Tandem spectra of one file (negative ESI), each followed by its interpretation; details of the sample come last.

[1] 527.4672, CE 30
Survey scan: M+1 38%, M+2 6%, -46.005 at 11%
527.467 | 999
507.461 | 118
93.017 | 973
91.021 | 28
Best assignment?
Ion formula probably C32H63O5-. Another ion of the same compound would help confirm this. Some main peaks are unassigned, so the spectrum may be mixed. Elutes at 1494 s.

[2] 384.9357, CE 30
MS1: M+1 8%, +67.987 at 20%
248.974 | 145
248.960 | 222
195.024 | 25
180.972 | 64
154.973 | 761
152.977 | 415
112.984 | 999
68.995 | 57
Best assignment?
Likely inorganic or metal-containing ion. Confidence 0.80. Elutes at 1496 s.

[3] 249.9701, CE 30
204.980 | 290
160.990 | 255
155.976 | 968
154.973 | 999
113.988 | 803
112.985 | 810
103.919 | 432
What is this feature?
Likely inorganic or metal-containing ion. Confidence 0.80. The spectrum may be mixed. Elutes at 1498 s.

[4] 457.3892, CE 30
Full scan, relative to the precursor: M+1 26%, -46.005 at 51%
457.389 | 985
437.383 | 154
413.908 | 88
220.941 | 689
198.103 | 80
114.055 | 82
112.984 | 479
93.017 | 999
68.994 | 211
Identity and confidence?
Ion formula probably C27H53O5-. Another ion of the same compound would help confirm this. Some main peaks are unassigned, so the spectrum may be mixed. Elutes at 1501 s.

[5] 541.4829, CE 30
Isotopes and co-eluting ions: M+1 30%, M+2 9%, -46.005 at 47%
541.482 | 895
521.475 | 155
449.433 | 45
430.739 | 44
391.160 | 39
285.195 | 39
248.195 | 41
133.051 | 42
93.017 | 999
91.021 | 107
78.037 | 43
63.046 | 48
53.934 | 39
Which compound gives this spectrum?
Ion formula probably C33H65O5-. Another ion of the same compound would help confirm this. Some main peaks are unassigned, so the spectrum may be mixed. Elutes at 1501 s.

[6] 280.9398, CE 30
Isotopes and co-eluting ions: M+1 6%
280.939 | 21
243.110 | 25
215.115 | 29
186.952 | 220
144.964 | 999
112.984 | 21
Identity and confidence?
Likely inorganic or metal-containing ion. Confidence 0.80. Elutes at 1509 s.

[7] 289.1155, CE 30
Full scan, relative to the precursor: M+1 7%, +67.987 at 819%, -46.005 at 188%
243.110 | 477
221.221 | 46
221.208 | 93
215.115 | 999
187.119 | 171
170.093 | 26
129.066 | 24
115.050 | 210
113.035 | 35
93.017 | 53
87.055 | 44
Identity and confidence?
Ion formula probably C10H17N4O6-. Confidence 0.72. Elutes at 1514 s.
Assigned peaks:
  243.110: C9H15N4O4- (loss of CH2O2)
  215.115: C8H15N4O3- (loss of C2H2O3)
  187.119: C7H15N4O2-
  115.050: C4H7N2O2-

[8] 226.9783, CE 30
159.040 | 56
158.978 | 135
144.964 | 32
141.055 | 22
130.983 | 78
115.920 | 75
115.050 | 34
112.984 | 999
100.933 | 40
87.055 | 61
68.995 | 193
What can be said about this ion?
Likely inorganic or metal-containing ion. Confidence 0.80. Elutes at 1516 s.

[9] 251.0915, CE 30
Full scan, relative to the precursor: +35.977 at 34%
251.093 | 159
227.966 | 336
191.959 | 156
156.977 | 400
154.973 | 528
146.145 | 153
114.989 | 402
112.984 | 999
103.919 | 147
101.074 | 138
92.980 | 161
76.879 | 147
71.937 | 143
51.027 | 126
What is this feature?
The ion is C8H16ClN4O3-. Another ion of the same compound would help confirm this. Some main peaks are unassigned, so the spectrum may be mixed. Elutes at 1517 s.

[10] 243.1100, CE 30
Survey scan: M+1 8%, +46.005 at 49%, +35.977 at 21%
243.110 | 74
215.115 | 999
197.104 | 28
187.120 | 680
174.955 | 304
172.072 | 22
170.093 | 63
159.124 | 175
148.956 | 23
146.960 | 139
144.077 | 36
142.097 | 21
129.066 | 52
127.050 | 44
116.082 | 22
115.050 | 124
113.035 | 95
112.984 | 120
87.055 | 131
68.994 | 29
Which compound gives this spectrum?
Probably not a sample metabolite as such: magnesium adduct ion, MgC11H15N4O-. Confidence 0.50. Elutes at 1519 s.

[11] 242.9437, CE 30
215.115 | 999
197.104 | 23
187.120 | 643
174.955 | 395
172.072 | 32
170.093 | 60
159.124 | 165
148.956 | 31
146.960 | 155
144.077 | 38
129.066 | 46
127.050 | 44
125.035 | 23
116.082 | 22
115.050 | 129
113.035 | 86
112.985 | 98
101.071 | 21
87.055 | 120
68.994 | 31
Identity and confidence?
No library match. Formula: undetermined. The spectrum may be mixed. Elutes at 1520 s.

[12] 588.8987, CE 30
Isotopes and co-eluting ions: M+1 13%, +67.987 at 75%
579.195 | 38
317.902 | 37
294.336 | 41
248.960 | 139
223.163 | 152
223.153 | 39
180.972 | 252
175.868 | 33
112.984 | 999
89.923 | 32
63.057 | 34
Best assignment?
Likely inorganic or metal-containing ion. Confidence 0.80. Elutes at 1520 s.

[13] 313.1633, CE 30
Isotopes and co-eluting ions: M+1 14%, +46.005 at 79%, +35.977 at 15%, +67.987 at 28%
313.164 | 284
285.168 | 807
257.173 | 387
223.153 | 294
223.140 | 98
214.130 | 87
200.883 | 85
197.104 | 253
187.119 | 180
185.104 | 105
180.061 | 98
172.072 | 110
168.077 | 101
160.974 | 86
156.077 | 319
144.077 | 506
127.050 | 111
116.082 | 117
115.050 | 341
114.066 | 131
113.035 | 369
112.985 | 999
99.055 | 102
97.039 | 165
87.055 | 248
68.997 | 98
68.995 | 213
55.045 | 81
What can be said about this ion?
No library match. Formula: undetermined. Neutral losses: CO to 285.168. Elutes at 1520 s.

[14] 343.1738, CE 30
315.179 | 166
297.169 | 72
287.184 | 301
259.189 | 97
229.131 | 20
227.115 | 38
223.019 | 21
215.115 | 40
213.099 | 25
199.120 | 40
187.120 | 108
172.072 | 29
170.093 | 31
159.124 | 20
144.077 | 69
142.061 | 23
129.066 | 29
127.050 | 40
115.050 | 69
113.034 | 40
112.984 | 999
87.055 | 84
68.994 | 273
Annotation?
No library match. Formula: undetermined. The spectrum may be mixed. Elutes at 1521 s.

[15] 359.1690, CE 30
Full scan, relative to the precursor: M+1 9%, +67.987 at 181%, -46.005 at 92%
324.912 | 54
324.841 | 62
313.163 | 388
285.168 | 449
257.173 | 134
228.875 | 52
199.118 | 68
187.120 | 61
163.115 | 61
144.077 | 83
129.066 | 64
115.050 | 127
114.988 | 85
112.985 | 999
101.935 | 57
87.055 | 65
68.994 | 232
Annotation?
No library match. Formula: undetermined. Neutral losses: CH2O2 to 313.163, C2H2O3 to 285.168. Elutes at 1521 s.

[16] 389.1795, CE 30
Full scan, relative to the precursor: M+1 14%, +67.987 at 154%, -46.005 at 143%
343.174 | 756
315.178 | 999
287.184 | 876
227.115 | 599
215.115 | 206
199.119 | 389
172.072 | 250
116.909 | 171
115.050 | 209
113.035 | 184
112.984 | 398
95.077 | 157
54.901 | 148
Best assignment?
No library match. Formula: undetermined. Neutral losses: CH2O2 to 343.174, C2H2O3 to 315.178. Elutes at 1522 s.

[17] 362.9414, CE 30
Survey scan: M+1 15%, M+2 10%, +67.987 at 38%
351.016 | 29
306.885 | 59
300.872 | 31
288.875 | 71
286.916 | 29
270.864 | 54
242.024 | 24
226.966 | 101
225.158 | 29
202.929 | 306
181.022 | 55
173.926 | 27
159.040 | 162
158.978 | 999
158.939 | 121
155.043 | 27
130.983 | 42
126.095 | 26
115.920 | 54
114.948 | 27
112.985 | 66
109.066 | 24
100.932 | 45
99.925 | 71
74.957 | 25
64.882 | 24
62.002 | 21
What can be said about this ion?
Likely inorganic or metal-containing ion. Confidence 0.80. Elutes at 1522 s.

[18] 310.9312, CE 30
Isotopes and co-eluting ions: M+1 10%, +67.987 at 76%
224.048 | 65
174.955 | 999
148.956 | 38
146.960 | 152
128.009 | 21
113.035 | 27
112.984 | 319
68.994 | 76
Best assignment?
Likely inorganic or metal-containing ion. Confidence 0.65. Elutes at 1522 s.

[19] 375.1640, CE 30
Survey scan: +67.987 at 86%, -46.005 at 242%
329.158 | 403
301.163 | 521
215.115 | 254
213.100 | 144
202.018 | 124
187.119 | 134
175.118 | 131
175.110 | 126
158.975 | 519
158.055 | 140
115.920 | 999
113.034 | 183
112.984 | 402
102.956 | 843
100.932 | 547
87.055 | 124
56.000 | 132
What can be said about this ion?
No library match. Formula: undetermined. Neutral losses: CH2O2 to 329.158, C2H2O3 to 301.163. Elutes at 1522 s.

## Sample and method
Mass spectrometer: Thermo Q Exactive HF-X Orbitrap
Preparation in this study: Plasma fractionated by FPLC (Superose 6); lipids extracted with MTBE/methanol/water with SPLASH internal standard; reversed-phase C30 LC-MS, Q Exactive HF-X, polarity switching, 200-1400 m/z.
Run type: pooled QC
Method: reversed phase C30, polarity switching
Sample metadata: sec fraction: QC Pool; chromatography: Reversed phase; Thermo Accucore C30 (150 x 2.1 mm, 2.6 µm); material: Blood (plasma)
Data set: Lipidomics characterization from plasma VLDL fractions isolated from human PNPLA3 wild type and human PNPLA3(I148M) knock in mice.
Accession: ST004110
